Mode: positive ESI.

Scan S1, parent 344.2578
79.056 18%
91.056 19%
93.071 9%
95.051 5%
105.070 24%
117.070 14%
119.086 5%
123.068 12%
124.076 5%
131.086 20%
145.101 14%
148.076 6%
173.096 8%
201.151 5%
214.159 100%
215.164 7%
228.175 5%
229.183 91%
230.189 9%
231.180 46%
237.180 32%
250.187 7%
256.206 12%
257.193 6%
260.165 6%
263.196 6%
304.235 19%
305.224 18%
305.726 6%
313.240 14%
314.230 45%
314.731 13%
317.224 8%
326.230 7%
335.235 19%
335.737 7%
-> Likely formula C22H33NO2 ([M+H]+, ion C22H34NO2+). A better scan would help confirm this. Elutes at 7.6 min.
Annotated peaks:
- 260.165: C16H22NO2+ (loss of C6H12)
- 229.183: C16H23N+•
- 228.175: C16H22N+ (loss of C6H12O2)
- 214.159: C15H20N+ (loss of C7H14O2)
- 173.096: C12H13O+ (loss of C10H21NO)
- 148.076: C9H10NO+ (loss of C13H24O)
- 131.086: C10H11+
- 124.076: C7H10NO+
- 123.068: C7H9NO+•
- 119.086: C9H11+
- 117.070: C9H9+
- 105.070: C8H9+

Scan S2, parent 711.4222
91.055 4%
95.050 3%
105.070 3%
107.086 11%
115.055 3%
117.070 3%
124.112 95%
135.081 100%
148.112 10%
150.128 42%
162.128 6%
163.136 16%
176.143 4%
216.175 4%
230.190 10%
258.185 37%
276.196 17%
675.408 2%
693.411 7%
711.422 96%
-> By mass alone: 162.128 C11H16N+, 150.128 C10H16N+, 148.112 C10H14N+, 135.081 C9H11O+, 124.112 C8H14N+, 107.086 C8H11+. Ranked ion formulas (unconfirmed): C40H59N2O9+ 0.49. Elutes at 7.6 min.

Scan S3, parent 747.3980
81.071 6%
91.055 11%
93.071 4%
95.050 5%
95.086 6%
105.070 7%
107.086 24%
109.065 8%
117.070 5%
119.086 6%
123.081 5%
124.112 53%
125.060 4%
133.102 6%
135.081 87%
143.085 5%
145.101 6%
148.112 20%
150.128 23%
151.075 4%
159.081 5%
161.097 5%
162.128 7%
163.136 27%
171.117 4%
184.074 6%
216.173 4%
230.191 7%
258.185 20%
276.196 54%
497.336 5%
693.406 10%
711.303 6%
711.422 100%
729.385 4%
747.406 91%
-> Precursor loses HCl to 711.422. By mass alone: 162.128 C11H16N+, 150.128 C10H16N+, 135.081 C9H11O+, 124.112 C8H14N+, 119.086 C9H11+, 109.065 C7H9O+, 107.086 C8H11+, 105.070 C8H9+, 95.086 C7H11+, 95.050 C6H7O+, 91.055 C7H7+, 81.071 C6H9+. Elutes at 7.6 min.

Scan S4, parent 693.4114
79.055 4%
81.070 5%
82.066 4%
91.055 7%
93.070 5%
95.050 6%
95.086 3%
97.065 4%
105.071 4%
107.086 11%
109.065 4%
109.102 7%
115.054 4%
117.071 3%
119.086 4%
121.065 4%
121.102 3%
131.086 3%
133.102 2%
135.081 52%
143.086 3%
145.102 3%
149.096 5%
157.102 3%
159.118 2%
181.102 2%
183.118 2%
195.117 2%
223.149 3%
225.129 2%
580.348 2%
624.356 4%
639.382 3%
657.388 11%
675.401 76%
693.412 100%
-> Ranked ion formulas (unconfirmed): C40H57N2O8+ 0.78. The first would be C40H56N2O8 as [M+H]+. Assuming C40H57N2O8+: peaks explained: 675.401 C40H55N2O7+, 639.382 C40H51N2O5+, 624.356 C36H50NO8+, 149.096 C10H13O+, 135.081 C9H11O+, 131.086 C10H11+, 121.065 C8H9O+, 119.086 C9H11+, 115.054 C9H7+, 109.102 C8H13+, 109.065 C7H9O+, 107.086 C8H11+, 105.071 C8H9+, 97.065 C6H9O+, 95.086 C7H11+, 95.050 C6H7O+, 93.070 C7H9+, 91.055 C7H7+, 82.066 C5H8N+, 81.070 C6H9+, 79.055 C6H7+. Elutes at 7.3 min.

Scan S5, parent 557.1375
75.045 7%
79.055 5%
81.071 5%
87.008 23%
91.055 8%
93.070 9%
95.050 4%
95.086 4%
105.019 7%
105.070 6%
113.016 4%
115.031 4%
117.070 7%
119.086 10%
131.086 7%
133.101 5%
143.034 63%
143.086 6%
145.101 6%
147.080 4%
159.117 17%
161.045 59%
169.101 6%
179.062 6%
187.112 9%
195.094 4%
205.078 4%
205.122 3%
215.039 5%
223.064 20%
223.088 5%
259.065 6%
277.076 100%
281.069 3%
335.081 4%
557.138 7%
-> By mass alone: 159.117 C12H15+, 143.086 C11H11+, 131.086 C10H11+, 119.086 C9H11+, 117.070 C9H9+, 105.070 C8H9+, 105.019 C3H5O4+, 93.070 C7H9+, 91.055 C7H7+, 87.008 C3H3O3+, 79.055 C6H7+, 75.045 C3H7O2+. Ranked ion formulas (unconfirmed): C19H30N2O15P+ 0.13. Elutes at 7.7 min.

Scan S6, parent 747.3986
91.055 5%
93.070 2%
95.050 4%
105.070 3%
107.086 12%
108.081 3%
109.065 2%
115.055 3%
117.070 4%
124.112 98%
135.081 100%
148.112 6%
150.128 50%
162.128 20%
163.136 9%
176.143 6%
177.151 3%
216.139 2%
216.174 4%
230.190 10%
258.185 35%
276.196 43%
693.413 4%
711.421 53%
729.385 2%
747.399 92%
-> By mass alone: 162.128 C11H16N+, 150.128 C10H16N+, 135.081 C9H11O+, 124.112 C8H14N+, 107.086 C8H11+. Elutes at 7.5 min.

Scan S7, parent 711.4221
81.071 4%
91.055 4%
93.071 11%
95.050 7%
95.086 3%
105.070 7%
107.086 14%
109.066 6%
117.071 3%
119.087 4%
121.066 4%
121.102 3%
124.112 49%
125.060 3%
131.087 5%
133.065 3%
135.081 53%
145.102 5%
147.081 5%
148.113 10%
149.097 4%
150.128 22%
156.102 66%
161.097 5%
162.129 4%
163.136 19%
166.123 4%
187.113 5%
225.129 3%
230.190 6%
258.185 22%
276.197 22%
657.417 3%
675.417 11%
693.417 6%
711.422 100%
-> By mass alone: 162.129 C11H16N+, 156.102 C8H14NO2+, 149.097 C10H13O+, 148.113 C10H14N+, 135.081 C9H11O+, 131.087 C10H11+, 124.112 C8H14N+, 121.102 C9H13+, 119.087 C9H11+, 117.071 C9H9+, 109.066 C7H9O+, 107.086 C8H11+, 105.070 C8H9+, 95.086 C7H11+, 95.050 C6H7O+, 93.071 C7H9+, 91.055 C7H7+, 81.071 C6H9+. Elutes at 7.7 min.

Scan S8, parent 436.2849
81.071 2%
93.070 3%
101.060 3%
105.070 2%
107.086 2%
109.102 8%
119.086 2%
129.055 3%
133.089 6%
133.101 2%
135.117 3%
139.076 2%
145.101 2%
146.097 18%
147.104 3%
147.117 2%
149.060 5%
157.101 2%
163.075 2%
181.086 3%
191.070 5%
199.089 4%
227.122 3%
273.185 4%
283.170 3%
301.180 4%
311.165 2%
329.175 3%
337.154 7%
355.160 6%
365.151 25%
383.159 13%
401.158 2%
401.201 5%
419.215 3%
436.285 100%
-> Best ion formula, uncertain: C28H38NO3+. Another ion of the same compound would help confirm this. Elutes at 7.4 min.

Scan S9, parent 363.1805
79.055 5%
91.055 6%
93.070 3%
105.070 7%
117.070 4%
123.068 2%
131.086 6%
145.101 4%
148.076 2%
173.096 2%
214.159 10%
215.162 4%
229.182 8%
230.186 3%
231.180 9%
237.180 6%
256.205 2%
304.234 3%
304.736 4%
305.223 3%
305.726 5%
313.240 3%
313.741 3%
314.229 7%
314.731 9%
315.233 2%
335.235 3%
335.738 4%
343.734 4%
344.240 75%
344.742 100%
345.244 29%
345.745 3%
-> Likely formula C20H26O6 ([M+H]+, ion C20H27O6+). Some main peaks are unassigned, so the spectrum may be mixed. Elutes at 7.8 min.

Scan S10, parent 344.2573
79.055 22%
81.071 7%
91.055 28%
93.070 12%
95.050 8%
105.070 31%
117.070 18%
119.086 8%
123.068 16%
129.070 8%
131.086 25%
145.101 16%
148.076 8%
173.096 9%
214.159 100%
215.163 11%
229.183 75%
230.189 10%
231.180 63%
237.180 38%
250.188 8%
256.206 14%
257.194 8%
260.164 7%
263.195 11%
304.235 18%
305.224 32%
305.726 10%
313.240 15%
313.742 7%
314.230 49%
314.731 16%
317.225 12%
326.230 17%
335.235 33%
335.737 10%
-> Best ion formula, uncertain: C22H34NO2+. A better scan would help confirm this. Elutes at 7.7 min.
Annotated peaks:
- 313.240: C21H31NO+•
- 256.206: C18H26N+ (loss of C4H8O2)
- 229.183: C16H23N+•
- 214.159: C15H20N+ (loss of C7H14O2)
- 173.096: C12H13O+ (loss of C10H21NO)
- 148.076: C9H10NO+ (loss of C13H24O)
- 131.086: C10H11+
- 129.070: C10H9+
- 123.068: C7H9NO+•
- 119.086: C9H11+
- 117.070: C9H9+
- 105.070: C8H9+
- 95.050: C6H7O+
- 93.070: C7H9+
- 91.055: C7H7+
- 81.071: C6H9+
- 79.055: C6H7+

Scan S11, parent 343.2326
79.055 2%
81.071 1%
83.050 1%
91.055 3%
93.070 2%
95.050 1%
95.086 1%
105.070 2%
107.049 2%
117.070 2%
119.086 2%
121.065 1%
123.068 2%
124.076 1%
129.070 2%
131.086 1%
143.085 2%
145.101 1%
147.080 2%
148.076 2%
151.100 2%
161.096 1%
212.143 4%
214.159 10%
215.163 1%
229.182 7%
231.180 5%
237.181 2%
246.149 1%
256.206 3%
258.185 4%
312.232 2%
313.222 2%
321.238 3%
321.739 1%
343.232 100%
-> By mass alone: 131.086 C10H11+, 129.070 C10H9+, 124.076 C7H10NO+, 121.065 C8H9O+, 119.086 C9H11+, 117.070 C9H9+, 107.049 C7H7O+, 105.070 C8H9+, 95.086 C7H11+, 95.050 C6H7O+, 93.070 C7H9+, 91.055 C7H7+, 83.050 C5H7O+, 81.071 C6H9+, 79.055 C6H7+. Often a marker: 91.055 (benzyl or tropylium); isomers are possible. Elutes at 7.4 min.

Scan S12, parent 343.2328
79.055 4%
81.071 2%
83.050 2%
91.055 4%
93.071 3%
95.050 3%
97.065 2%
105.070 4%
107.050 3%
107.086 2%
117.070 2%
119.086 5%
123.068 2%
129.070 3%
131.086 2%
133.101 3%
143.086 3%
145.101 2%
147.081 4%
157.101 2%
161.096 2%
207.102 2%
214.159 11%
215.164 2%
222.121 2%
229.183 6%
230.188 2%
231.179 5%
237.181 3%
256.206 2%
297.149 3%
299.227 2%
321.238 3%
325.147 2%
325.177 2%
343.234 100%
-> By mass alone: 143.086 C11H11+, 131.086 C10H11+, 129.070 C10H9+, 119.086 C9H11+, 117.070 C9H9+, 107.086 C8H11+, 107.050 C7H7O+, 105.070 C8H9+, 97.065 C6H9O+, 95.050 C6H7O+, 93.071 C7H9+, 91.055 C7H7+, 83.050 C5H7O+, 81.071 C6H9+, 79.055 C6H7+. Often a marker: 91.055 (benzyl or tropylium); isomers are possible. Elutes at 7.6 min.

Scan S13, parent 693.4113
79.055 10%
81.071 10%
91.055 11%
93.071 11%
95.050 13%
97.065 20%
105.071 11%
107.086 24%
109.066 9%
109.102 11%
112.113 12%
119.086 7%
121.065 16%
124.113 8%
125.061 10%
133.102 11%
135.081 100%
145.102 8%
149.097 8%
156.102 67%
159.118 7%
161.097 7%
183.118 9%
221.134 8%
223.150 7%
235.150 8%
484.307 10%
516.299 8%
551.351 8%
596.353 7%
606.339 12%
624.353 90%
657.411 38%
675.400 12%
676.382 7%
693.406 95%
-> By mass alone: 159.118 C12H15+, 149.097 C10H13O+, 135.081 C9H11O+, 125.061 C7H9O2+, 124.113 C8H14N+, 121.065 C8H9O+, 119.086 C9H11+, 112.113 C7H14N+, 109.102 C8H13+, 109.066 C7H9O+, 107.086 C8H11+, 105.071 C8H9+, 97.065 C6H9O+, 95.050 C6H7O+, 93.071 C7H9+, 91.055 C7H7+, 79.055 C6H7+. Ranked ion formulas (unconfirmed): C32H61N4O10S+ 0.30. Elutes at 7.5 min.

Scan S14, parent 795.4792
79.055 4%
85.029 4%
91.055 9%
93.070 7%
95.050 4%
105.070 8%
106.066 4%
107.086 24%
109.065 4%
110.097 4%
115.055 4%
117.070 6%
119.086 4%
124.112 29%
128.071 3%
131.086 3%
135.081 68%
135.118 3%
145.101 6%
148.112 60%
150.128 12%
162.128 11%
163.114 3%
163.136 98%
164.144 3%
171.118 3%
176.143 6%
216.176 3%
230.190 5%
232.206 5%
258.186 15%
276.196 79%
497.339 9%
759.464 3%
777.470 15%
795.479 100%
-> Precursor loses H2O to 777.470. By mass alone: 162.128 C11H16N+, 150.128 C10H16N+, 148.112 C10H14N+, 135.081 C9H11O+, 124.112 C8H14N+, 117.070 C9H9+, 107.086 C8H11+, 105.070 C8H9+, 93.070 C7H9+, 91.055 C7H7+. Elutes at 7.8 min.

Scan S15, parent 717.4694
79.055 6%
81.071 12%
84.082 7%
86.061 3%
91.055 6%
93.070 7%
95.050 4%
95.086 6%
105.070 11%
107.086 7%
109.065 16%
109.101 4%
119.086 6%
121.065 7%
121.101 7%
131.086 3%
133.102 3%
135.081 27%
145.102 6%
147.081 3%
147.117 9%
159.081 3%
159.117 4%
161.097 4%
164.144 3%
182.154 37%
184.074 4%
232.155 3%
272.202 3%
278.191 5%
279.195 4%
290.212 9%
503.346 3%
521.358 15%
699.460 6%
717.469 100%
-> Precursor loses H2O to 699.460. By mass alone: 164.144 C11H18N+, 159.117 C12H15+, 147.117 C11H15+, 135.081 C9H11O+, 131.086 C10H11+, 121.101 C9H13+, 121.065 C8H9O+, 119.086 C9H11+, 109.101 C8H13+, 109.065 C7H9O+, 107.086 C8H11+, 105.070 C8H9+, 95.086 C7H11+, 95.050 C6H7O+, 93.070 C7H9+, 91.055 C7H7+, 86.061 C4H8NO+, 84.082 C5H10N+, 81.071 C6H9+, 79.055 C6H7+. Often a marker: 91.055 (benzyl or tropylium), 84.082 (lysine or pipecolate immonium); isomers are possible. Ranked ion formulas (unconfirmed): C40H65N2O9+ 0.37. Elutes at 7.4 min.

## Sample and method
Source given for the study: environmental samples
MS platform: Q Exactive
Preparation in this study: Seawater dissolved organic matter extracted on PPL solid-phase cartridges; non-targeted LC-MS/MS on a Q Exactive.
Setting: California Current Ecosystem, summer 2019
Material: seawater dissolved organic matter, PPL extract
Extract: PPL solid-phase extraction
Data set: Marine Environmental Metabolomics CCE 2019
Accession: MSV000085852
